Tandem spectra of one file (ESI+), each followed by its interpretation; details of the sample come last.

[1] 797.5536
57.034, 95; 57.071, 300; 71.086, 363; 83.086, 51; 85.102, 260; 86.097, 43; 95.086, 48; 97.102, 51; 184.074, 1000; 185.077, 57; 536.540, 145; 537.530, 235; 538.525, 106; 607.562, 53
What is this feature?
Small ions: 97.102 C7H13+, 85.102 C6H13+, 83.086 C6H11+, 71.086 C5H11+, 57.071 C4H9+, 57.034 C3H5O+. Retention time: 18.7 min.

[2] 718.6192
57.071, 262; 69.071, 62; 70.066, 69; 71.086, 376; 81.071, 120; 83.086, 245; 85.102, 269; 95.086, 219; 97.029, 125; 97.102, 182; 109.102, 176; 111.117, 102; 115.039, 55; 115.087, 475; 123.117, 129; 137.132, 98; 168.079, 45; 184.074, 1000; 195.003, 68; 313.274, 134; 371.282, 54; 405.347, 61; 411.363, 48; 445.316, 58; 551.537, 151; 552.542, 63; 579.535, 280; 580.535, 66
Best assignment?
Small ions: 123.117 C9H15+, 115.087 C5H11N2O+, 115.039 C5H7O3+, 111.117 C8H15+, 109.102 C8H13+, 97.102 C7H13+, 97.029 C5H5O2+, 95.086 C7H11+, 85.102 C6H13+, 83.086 C6H11+, 81.071 C6H9+, 71.086 C5H11+, 70.066 C4H8N+, 69.071 C5H9+. Retention time: 18.9 min.

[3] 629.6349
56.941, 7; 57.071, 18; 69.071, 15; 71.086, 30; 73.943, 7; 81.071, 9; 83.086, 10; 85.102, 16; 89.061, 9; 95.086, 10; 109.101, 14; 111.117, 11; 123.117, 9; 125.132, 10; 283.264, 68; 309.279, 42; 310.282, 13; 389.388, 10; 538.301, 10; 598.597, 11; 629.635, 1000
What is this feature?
Precursor loses CH5N to 598.597. Small ions: 125.132 C9H17+, 123.117 C9H15+, 111.117 C8H15+, 109.101 C8H13+, 95.086 C7H11+, 89.061 C4H9O2+, 85.102 C6H13+, 83.086 C6H11+, 81.071 C6H9+, 71.086 C5H11+, 69.071 C5H9+. Retention time: 19.0 min.

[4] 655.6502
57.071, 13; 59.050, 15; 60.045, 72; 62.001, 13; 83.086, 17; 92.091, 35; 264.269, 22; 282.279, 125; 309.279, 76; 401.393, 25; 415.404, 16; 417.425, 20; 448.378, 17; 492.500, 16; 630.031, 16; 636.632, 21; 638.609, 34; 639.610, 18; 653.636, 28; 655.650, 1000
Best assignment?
Small ions: 83.086 C6H11+, 60.045 C2H6NO+, 59.050 C3H7O+, 57.071 C4H9+. Retention time: 19.1 min.

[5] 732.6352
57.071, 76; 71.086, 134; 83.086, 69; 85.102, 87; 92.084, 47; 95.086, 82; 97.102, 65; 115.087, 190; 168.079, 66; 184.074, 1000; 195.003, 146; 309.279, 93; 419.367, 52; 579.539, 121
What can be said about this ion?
Small ions: 115.087 C5H11N2O+, 97.102 C7H13+, 95.086 C7H11+, 85.102 C6H13+, 83.086 C6H11+, 71.086 C5H11+, 57.071 C4H9+. Retention time: 19.2 min.

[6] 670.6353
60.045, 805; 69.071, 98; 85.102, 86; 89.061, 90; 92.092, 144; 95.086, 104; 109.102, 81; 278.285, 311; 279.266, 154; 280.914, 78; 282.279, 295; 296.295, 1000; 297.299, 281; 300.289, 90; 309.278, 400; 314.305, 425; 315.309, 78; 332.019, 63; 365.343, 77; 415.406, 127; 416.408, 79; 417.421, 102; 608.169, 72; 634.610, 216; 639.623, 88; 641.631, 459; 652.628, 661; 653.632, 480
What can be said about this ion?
Likely the lipid Cer 41:0;O4 (C41H83NO5, [M+H]+). Confidence 0.88. Retention time: 19.4 min.
Annotated peaks: 60.045 = C2H6NO+; 69.071 = C5H9+; 85.102 = C6H13+; 95.086 = C7H11+; 109.102 = C8H13+; 278.285 = C19H36N+; 282.279 = C18H36NO+; 296.295 = C19H38NO+; 365.343 = C24H45O2+; 652.628 = C41H82NO4+ (H2O lost)

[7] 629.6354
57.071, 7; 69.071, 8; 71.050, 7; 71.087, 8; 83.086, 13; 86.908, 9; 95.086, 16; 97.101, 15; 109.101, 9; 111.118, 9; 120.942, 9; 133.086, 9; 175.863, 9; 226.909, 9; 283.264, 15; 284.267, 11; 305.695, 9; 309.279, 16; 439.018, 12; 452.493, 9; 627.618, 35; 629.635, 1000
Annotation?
Small ions: 133.086 C6H13O3+, 111.118 C8H15+, 109.101 C8H13+, 97.101 C7H13+, 95.086 C7H11+, 83.086 C6H11+, 71.050 C4H7O+, 69.071 C5H9+, 57.071 C4H9+. Commonly read as 133.086 (polyethylene glycol unit), though other structures fit. Retention time: 19.4 min.

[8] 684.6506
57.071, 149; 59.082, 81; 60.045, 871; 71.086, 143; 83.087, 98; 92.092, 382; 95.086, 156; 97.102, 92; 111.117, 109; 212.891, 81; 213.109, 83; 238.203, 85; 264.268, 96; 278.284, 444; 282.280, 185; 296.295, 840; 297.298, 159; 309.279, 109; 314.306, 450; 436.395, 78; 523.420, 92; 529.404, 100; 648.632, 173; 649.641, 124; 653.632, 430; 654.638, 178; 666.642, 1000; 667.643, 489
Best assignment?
A weak lead: Cer 42:0;O4, C42H85NO5, [M+H]+. Confidence 0.80. Retention time: 19.5 min.
Annotated peaks: 57.071 = C4H9+; 60.045 = C2H6NO+; 71.086 = C5H11+; 83.087 = C6H11+; 95.086 = C7H11+; 97.102 = C7H13+; 111.117 = C8H15+; 278.284 = C19H36N+; 282.280 = C18H36NO+; 296.295 = C19H38NO+; 309.279 = C20H37O2+; 314.306 = C19H40NO2+; 648.632 = C42H82NO3+ (2 H2O lost); 666.642 = C42H84NO4+ (H2O lost)

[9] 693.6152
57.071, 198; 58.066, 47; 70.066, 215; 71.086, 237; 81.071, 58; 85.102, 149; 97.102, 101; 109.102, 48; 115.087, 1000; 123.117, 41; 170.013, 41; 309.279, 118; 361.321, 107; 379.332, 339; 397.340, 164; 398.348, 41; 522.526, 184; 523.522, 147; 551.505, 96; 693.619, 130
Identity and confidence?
Tentatively CCCCCCCCC=CCCCCCCCCCCCC(=O)OC(CCCCCCC)CCCCCCC(=O)NC(CCCN)C(=O)O or a related isomer (C42H80N2O5, [M+H]+). Likely class: Carboxylic acids and derivatives. Confidence 0.52. Retention time: 19.7 min.
Annotated peaks: 57.071 = C4H9+; 58.066 = C3H8N+; 70.066 = C4H8N+; 71.086 = C5H11+; 81.071 = C6H9+; 85.102 = C6H13+; 97.102 = C7H13+; 109.102 = C8H13+; 115.087 = C5H11N2O+; 123.117 = C9H15+; 309.279 = C20H37O2+; 379.332 = C23H43N2O2+; 522.526 = C34H68NO2+ (C8H13NO3 lost); 523.522 = C33H67N2O2+ (C9H14O3 lost); 551.505 = C35H67O4+ (C7H14N2O lost); 693.619 = C42H81N2O5+ precursor

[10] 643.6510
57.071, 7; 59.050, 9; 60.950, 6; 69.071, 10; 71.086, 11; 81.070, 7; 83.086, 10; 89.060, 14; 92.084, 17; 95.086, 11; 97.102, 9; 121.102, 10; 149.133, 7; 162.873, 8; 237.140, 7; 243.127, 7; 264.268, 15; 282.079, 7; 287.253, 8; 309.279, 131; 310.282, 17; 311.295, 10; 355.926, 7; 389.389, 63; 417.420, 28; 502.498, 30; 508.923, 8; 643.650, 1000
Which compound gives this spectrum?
Small ions: 149.133 C11H17+, 121.102 C9H13+, 97.102 C7H13+, 95.086 C7H11+, 89.060 C4H9O2+, 83.086 C6H11+, 81.070 C6H9+, 71.086 C5H11+, 69.071 C5H9+, 59.050 C3H7O+, 57.071 C4H9+. Retention time: 19.7 min.

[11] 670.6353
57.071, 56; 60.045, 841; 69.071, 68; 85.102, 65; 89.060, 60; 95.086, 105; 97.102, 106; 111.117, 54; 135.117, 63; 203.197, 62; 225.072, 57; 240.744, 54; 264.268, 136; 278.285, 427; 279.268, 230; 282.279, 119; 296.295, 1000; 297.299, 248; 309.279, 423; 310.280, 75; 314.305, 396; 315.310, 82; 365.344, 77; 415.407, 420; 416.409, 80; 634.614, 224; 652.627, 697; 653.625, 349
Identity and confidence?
Likely the lipid Cer 41:0;O4 (C41H83NO5, [M+H]+). Confidence 0.88. Retention time: 19.7 min.
Annotated peaks: 57.071 = C4H9+; 60.045 = C2H6NO+; 85.102 = C6H13+; 95.086 = C7H11+; 97.102 = C7H13+; 111.117 = C8H15+; 135.117 = C10H15+; 264.268 = C18H34N+; 278.285 = C19H36N+; 279.268 = C19H35O+; 296.295 = C19H38NO+; 309.279 = C20H37O2+; 314.305 = C19H40NO2+; 365.344 = C24H45O2+; 634.614 = C41H80NO3+ (2 H2O lost); 652.627 = C41H82NO4+ (H2O lost)

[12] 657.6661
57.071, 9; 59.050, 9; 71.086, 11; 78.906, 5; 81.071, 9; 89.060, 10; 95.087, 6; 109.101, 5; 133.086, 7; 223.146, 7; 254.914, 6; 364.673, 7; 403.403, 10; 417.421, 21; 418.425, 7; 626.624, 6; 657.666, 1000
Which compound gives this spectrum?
Small ions: 133.086 C6H13O3+, 109.101 C8H13+, 89.060 C4H9O2+, 81.071 C6H9+, 71.086 C5H11+, 59.050 C3H7O+, 57.071 C4H9+. Commonly read as 133.086 (polyethylene glycol unit), 89.060 (polyethylene glycol unit), though other structures fit. Retention time: 20.0 min.

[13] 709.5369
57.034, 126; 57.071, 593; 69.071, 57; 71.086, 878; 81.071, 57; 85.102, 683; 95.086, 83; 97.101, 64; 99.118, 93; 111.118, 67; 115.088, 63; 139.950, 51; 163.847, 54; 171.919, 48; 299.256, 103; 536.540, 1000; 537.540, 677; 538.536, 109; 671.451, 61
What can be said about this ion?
Tentative composition C38H78O9P+. Confidence 0.52. Retention time: 20.4 min.
Annotated peaks: 57.034 = C3H5O+; 57.071 = C4H9+; 69.071 = C5H9+; 71.086 = C5H11+; 81.071 = C6H9+; 85.102 = C6H13+; 95.086 = C7H11+; 97.101 = C7H13+; 99.118 = C7H15+; 111.118 = C8H15+

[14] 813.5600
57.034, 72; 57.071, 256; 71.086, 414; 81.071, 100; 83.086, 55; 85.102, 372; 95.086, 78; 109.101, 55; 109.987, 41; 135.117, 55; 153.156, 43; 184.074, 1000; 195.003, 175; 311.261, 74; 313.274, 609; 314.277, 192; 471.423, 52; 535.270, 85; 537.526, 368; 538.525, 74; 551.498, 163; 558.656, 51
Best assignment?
Small ions: 109.101 C8H13+, 95.086 C7H11+, 85.102 C6H13+, 83.086 C6H11+, 81.071 C6H9+, 71.086 C5H11+, 57.034 C3H5O+. Retention time: 20.6 min.

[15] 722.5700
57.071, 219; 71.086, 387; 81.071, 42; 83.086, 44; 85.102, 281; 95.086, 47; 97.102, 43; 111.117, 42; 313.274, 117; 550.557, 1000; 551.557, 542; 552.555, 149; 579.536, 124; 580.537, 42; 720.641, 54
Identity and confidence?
Tentative formulas, best first: C39H81NO8P+ (score 0.72, explains 79%). The first would be C39H80NO8P as [M+H]+. If C39H81NO8P+: peaks explained: 579.536 C37H71O4+, 550.557 C36H72NO2+, 313.274 C19H37O3+, 111.117 C8H15+, 97.102 C7H13+, 95.086 C7H11+, 85.102 C6H13+, 83.086 C6H11+, 81.071 C6H9+, 71.086 C5H11+, 57.071 C4H9+. Retention time: 20.7 min.

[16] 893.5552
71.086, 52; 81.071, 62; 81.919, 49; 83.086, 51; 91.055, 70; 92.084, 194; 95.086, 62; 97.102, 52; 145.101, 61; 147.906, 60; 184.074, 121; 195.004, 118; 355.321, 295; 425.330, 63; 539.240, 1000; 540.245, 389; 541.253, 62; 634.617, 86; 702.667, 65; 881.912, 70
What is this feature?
Small ions: 97.102 C7H13+, 95.086 C7H11+, 91.055 C7H7+, 83.086 C6H11+, 81.071 C6H9+, 71.086 C5H11+. Retention time: 20.7 min.

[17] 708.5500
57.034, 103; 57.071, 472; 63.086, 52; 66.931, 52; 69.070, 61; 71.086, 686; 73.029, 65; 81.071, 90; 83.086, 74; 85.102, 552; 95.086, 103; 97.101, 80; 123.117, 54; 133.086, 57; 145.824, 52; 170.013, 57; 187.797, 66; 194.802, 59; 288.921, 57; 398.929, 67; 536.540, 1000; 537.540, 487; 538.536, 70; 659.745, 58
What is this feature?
Small ions: 123.117 C9H15+, 97.101 C7H13+, 95.086 C7H11+, 85.102 C6H13+, 83.086 C6H11+, 81.071 C6H9+, 73.029 C3H5O2+, 71.086 C5H11+, 69.070 C5H9+, 57.034 C3H5O+. Retention time: 20.7 min.

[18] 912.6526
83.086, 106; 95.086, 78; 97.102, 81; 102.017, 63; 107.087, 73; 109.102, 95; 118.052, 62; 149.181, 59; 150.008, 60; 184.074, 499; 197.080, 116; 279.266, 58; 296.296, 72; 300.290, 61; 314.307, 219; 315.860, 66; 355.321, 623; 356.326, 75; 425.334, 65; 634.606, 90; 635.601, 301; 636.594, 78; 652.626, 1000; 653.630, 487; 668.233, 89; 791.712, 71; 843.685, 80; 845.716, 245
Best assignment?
Tentative composition C47H95NO13P+. Confidence 0.58. Retention time: 20.8 min.
Annotated peaks: 83.086 = C6H11+; 95.086 = C7H11+; 97.102 = C7H13+; 107.087 = C8H11+; 109.102 = C8H13+; 184.074 = C5H15NO4P+; 296.296 = C19H38NO+; 300.290 = C18H38NO2+; 314.307 = C19H40NO2+; 355.321 = C22H43O3+; 635.601 = C41H79O4+; 636.594 = C40H78NO4+; 652.626 = C41H82NO4+

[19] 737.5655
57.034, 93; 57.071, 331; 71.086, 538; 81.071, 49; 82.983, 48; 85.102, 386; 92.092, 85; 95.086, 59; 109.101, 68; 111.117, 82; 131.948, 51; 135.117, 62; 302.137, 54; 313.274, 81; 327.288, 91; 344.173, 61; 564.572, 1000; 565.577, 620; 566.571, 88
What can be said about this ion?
Small ions: 135.117 C10H15+, 111.117 C8H15+, 109.101 C8H13+, 95.086 C7H11+, 85.102 C6H13+, 71.086 C5H11+, 57.071 C4H9+, 57.034 C3H5O+. Retention time: 20.8 min.

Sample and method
Sample origin: Theonella swinhoei
MS platform: Q Exactive
Preparation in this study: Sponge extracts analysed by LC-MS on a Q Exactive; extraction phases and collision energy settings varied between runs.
Sample metadata: extract: 2-phase extraction
Data set: Theonella swinhoei (white chemotype)
MassIVE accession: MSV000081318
